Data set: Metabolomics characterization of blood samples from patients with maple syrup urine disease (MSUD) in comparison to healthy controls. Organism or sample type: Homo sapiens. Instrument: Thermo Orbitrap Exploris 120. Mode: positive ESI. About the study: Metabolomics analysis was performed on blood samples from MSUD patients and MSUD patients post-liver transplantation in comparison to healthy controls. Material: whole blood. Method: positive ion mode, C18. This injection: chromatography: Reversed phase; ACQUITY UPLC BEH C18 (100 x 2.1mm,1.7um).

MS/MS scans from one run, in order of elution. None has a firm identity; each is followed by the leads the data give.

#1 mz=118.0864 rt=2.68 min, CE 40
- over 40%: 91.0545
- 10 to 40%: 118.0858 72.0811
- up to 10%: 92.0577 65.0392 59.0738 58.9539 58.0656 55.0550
Composition C5H12NO2+; not identified further. The spectrum may be mixed.

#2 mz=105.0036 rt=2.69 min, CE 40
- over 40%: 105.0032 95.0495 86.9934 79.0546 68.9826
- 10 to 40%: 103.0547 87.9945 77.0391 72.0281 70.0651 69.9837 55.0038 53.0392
Neutral losses: H2O to 86.9934, 2 H2O to 68.9826. No formula scored well. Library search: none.

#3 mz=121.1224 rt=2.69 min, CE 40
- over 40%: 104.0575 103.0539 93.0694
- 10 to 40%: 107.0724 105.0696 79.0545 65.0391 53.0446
No formula scored well. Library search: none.
